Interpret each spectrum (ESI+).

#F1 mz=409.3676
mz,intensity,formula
279.2318,100,C18H31O2+
205.0600,19,
261.2220,15,
284.0693,11,
243.2105,10,
297.2421,10,C18H33O3+
205.0504,8,
373.3287,6,
205.0714,5,
252.2941,4,
Result: Likely formula C26H48O3 ([M+H]+, ion C26H49O3+). Retention 35.0 min.

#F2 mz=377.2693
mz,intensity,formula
149.0236,100,
205.0529,27,
284.0698,17,
279.1588,9,C16H23O4+ (C7H14 lost)
205.0622,9,
205.0726,7,
265.1437,6,C15H21O4+
118.0089,5,
224.1938,4,
307.9122,4,
Result: Tentative composition C23H37O4+. This scan alone may not settle the call. Retention 35.9 min.

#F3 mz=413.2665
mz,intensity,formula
301.1414,100,C16H22NaO4+
413.2667,52,precursor
279.1595,21,C16H23O4+
205.0579,10,
273.2064,6,C15H29O4+
129.0551,5,C6H9O3+
284.0696,5,
391.8483,4,
392.0737,3,
392.0254,3,
Result: Tentative composition C24H38NaO4+. Likely class: Benzene and substituted derivatives. Retention 35.6 min.

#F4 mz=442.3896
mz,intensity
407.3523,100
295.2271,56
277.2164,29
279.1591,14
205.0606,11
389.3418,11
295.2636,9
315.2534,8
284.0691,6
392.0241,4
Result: Mass differences fit H2O + NH3 to 407.3523. Tentative formulas, best first: C26H52NO4+ (37% of fragment height). Retention 35.8 min.

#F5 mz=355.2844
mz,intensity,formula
129.0547,100,C6H9O3+
227.1639,49,C13H23O3+
111.0442,39,C6H7O2+
205.0601,37,
284.0695,20,
239.1636,20,C14H23O3+
245.1736,15,
205.0414,13,
241.1794,13,C14H25O3+
101.0597,10,C5H9O2+
Result: Tentative composition C21H39O4+. Retention 34.9 min.

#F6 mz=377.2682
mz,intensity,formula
149.0233,100,
279.1587,52,C16H23O4+ (C7H14 lost)
265.1433,40,C15H21O4+
167.0339,21,C8H7O4+
113.1325,13,C8H17+
99.1169,13,C7H15+
205.0642,11,
247.1324,7,C15H19O3+
284.0684,7,
205.0533,4,
Result: Tentatively 2-O-decyl 1-O-pentyl benzene-1,2-dicarboxylate, CCCCCCCCCCOC(=O)c1ccccc1C(=O)OCCCCC or a related isomer (C23H36O4, [M+H]+). Likely class: Benzene and substituted derivatives. Retention 34.7 min.

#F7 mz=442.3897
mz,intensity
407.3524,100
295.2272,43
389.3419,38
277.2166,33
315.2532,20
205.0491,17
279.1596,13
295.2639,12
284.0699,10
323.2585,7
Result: Mass differences fit H2O + NH3 to 407.3524. Tentative formulas, best first: C26H52NO4+ (52% of fragment height). Retention 36.4 min.

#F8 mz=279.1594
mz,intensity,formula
149.0234,100,
205.0524,29,
167.0340,10,C8H7O4+
204.9681,6,
106.1173,5,
249.8846,5,
261.7363,4,
216.9072,4,
94.9442,4,
260.2781,4,
Result: Likely formula C16H22O4 ([M+H]+, ion C16H23O4+). Likely class: Benzene and substituted derivatives. This scan alone may not settle the call. Retention 39.3 min.

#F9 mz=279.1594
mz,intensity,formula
149.0234,100,
205.0534,30,
167.0341,10,C8H7O4+
249.8914,5,
83.0296,5,
252.2920,4,
97.9797,4,
201.8057,4,
93.0661,4,
243.7902,4,
Result: Likely formula C16H22O4 ([M+H]+, ion C16H23O4+). Likely class: Benzene and substituted derivatives. This scan alone may not settle the call. Retention 39.9 min.

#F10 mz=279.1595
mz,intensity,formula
149.0235,100,
205.0450,38,
174.9528,15,
167.0342,11,C8H7O4+
204.9595,9,
205.1301,8,
205.0862,6,C12H13O3+ (C4H10O lost)
197.0862,6,
221.7620,5,
195.9235,5,
Result: Tentative composition C16H23O4+. Likely class: Benzene and substituted derivatives. Retention 38.7 min.

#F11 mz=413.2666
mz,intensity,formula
301.1414,100,C16H22NaO4+
413.2667,61,precursor
129.0549,29,C6H9O3+
255.1958,24,C15H27O3+
205.0511,20,
273.2065,15,C15H29O4+
279.1594,14,C16H23O4+
149.0235,14,
284.0704,10,
269.2108,7,C16H29O3+
Result: Tentative composition C24H38NaO4+. Likely class: Benzene and substituted derivatives. Retention 36.7 min.

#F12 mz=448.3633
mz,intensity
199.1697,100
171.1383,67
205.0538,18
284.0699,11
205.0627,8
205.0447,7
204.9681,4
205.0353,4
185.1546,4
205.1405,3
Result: Low-mass fragments fit 171.1383 C10H19O2+. Tentative formulas, best first: C24H50NO6+ (37% of fragment height). Retention 34.3 min.

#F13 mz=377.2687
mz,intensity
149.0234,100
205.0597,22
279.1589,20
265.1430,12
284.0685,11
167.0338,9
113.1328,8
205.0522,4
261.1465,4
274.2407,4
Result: Tentative formulas, best first: C23H37O4+ (47% of fragment height). Under C23H37O4+: fragments: 279.1589 C16H23O4+, 265.1430 C15H21O4+, 167.0338 C8H7O4+, 113.1328 C8H17+. Retention 35.3 min.

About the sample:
Source: Chlorella sorokiniana
Acquired on: LTQ Orbitrap
This injection: material: culture; extract: ethyl acetate
Data set: Thesis - Chapter 3: Extraction Solvent
